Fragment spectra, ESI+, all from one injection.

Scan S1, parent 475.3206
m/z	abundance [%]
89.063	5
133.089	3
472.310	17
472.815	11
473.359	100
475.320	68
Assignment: Ion formula probably C27H43N2O5+. This spectrum alone may not be enough to confirm it. Some main peaks are unassigned, so the spectrum may be mixed. Retention time: 7.2 min.

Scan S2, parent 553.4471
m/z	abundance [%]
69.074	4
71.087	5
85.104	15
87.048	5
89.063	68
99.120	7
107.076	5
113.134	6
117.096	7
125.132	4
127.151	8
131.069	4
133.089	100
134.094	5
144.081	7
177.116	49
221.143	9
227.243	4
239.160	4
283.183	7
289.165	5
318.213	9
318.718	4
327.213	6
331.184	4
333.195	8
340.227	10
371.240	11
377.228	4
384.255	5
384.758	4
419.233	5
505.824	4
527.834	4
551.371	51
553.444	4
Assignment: Ion formula probably C28H61N2O8+. This ion alone may not settle the call. (p = 0.72). Retention time: 7.3 min.
Fragment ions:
- 553.444 = C28H61N2O8+ precursor
- 371.240 = C15H35N2O8+
- 327.213 = C13H31N2O7+
- 289.165 = C14H25O6+
- 239.160 = C9H23N2O5+
- 144.081 = C10H10N+
- 131.069 = C6H11O3+
- 113.134 = C8H17+
- 71.087 = C5H11+

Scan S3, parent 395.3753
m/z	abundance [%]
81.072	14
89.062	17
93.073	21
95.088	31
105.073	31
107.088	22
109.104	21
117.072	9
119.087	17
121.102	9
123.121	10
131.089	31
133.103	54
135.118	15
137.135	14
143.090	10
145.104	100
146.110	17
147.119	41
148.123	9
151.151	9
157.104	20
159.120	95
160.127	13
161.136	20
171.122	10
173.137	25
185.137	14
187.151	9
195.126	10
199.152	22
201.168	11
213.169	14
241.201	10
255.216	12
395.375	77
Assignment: Fragments with one fitting formula: 135.118 C10H15+, 121.102 C9H13+, 81.072 C6H9+. No formula scored well. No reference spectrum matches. Retention time: 7.8 min.

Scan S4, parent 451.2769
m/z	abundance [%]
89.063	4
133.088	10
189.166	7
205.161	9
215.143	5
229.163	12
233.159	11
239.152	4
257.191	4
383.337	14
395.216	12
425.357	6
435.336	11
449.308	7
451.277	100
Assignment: Ion formula probably C27H40NaO4+. This ion alone may not settle the call. Retention time: 7.8 min.

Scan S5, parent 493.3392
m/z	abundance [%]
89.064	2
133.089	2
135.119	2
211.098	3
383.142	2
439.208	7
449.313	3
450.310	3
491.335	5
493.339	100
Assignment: Ion formula probably C29H46N2NaO3+. This ion alone may not settle the call. Retention time: 8.0 min.

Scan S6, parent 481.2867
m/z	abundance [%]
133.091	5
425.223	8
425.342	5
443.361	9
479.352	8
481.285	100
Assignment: Ion formula probably C32H37N2O2+. This scan alone may not settle the call. Retention time: 8.2 min.

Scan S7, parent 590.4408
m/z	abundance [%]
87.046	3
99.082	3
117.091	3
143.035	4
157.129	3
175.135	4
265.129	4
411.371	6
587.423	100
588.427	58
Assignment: Formula candidates: C35H60NO6+ 0.27. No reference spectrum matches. Retention time: 8.3 min.

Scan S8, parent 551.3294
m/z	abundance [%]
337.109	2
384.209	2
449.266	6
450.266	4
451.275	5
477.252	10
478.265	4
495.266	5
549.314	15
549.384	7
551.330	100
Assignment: Ion C33H44FN2O4+, likely [M+H]+ of C33H43FN2O4; structure open. This scan alone may not settle the call. (p = 0.70). Retention time: 8.4 min.
Fragment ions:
- 551.330 = C33H44FN2O4+ precursor
- 495.266 = C29H36FN2O4+ loss of C4H8
- 477.252 = C29H34FN2O3+ loss of C4H10O
- 450.266 = C28H36NO4+
- 449.266 = C29H37O4+
Possible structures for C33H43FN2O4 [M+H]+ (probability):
- Cc1nc2c(cc(C3CCC(C)(C)CC3)n2C)c(-c2cc(F)c3c(c2C)CCCO3)c1C(OC(C)(C)C)C(=O)O, p=0.27
- none of these, p=0.73

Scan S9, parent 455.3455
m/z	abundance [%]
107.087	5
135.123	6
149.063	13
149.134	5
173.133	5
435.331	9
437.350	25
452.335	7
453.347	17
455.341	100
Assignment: Fragments with one fitting formula: 149.134 C11H17+, 107.087 C8H11+. No formula scored well. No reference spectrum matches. Retention time: 8.4 min.

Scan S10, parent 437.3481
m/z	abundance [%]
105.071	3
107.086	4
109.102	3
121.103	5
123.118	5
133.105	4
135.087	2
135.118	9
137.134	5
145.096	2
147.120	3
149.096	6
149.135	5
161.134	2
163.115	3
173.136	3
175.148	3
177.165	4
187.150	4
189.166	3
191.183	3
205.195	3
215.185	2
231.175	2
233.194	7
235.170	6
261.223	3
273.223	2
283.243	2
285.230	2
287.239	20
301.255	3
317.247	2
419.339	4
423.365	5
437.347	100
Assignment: Losses from the precursor: H2O to 419.339. Fragments with one fitting formula: 137.134 C10H17+, 135.118 C10H15+, 123.118 C9H15+, 121.103 C9H13+, 109.102 C8H13+. No formula scored well. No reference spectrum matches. Retention time: 8.9 min.

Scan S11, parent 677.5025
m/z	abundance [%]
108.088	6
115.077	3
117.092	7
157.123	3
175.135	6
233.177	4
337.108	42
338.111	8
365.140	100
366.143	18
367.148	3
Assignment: Ion formula probably C37H70N2NaO7+. This scan alone may not settle the call. Retention time: 9.0 min.

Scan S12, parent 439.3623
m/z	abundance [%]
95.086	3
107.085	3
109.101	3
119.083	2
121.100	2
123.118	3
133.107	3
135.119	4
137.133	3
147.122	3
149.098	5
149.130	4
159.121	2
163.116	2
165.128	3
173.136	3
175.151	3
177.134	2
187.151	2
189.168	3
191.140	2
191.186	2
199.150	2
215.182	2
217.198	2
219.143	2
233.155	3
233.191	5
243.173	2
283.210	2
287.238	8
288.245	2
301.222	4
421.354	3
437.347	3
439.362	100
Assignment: Composition C30H47O2+; not identified further. This scan alone may not settle the call. Retention time: 9.1 min.

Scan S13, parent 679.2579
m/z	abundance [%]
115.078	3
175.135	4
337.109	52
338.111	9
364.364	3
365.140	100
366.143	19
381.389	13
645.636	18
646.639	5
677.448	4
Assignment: Formula candidates: C33H43O15+ 0.30. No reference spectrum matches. Retention time: 9.1 min.

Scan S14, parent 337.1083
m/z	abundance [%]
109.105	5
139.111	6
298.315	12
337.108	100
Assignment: Ion formula probably C18H18NaO5+. This scan alone may not settle the call. Retention time: 9.2 min.

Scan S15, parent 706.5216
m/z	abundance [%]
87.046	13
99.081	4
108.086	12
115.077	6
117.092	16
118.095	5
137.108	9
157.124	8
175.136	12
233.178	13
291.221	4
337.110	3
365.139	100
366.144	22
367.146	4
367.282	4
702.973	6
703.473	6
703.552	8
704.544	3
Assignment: Fragments with one fitting formula: 137.108 C8H13N2+, 87.046 C4H7O2+. No formula scored well. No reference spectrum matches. Retention time: 9.2 min.

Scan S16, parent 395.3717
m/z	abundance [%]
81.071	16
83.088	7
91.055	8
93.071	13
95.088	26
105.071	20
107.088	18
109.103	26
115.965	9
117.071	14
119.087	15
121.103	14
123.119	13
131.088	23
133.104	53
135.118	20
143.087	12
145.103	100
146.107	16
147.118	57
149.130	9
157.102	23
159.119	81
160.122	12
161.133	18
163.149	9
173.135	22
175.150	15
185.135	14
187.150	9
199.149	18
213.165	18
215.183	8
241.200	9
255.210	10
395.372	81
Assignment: Ion formula probably C29H47+. Class: Steroids and steroid derivatives. This scan alone may not settle the call. (p = 0.85). Retention time: 9.2 min.
Fragment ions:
- 395.372 = C29H47+ precursor
- 255.210 = C19H27+
- 213.165 = C16H21+
- 199.149 = C15H19+
- 187.150 = C14H19+
- 185.135 = C14H17+
- 175.150 = C13H19+
- 173.135 = C13H17+
- 163.149 = C12H19+
- 161.133 = C12H17+
- 159.119 = C12H15+
- 157.102 = C12H13+
- 147.118 = C11H15+
- 145.103 = C11H13+
- 143.087 = C11H11+
- 135.118 = C10H15+
- 131.088 = C10H11+
- 123.119 = C9H15+
- 121.103 = C9H13+
- 119.087 = C9H11+
- 117.071 = C9H9+
- 109.103 = C8H13+
- 105.071 = C8H9+
- 95.088 = C7H11+
- 93.071 = C7H9+
- 91.055 = C7H7+
- 81.071 = C6H9+
Possible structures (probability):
- Ikshusterol, CCC(CCC(C)C1CCC2C3C(O)C=C4CC(O)CCC4(C)C3CCC12C)C(C)C as [M+H-2H2O]+, p=0.15
- Stigmast-4-ene-3,6-diol, CCC(CCC(C)C1CCC2C3CC(O)C4=CC(O)CCC4(C)C3CCC12C)C(C)C as [M+H-2H2O]+, p=0.04
- CCC(CCC(C)C1CCC2C3C=CC4=CC=CCC4(C)C3CCC12C)C(C)C as [M+H]+, p=0.03
- none of these, p=0.78

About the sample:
Source: Homo sapiens
Instrument: maXis
Preparation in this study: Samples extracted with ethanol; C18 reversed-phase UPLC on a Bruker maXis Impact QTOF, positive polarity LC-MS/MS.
Material: skin swab
Clinical group: healthy late preterm infant
Method: C18 RP-UPLC maXis Impact positive mode
Keywords: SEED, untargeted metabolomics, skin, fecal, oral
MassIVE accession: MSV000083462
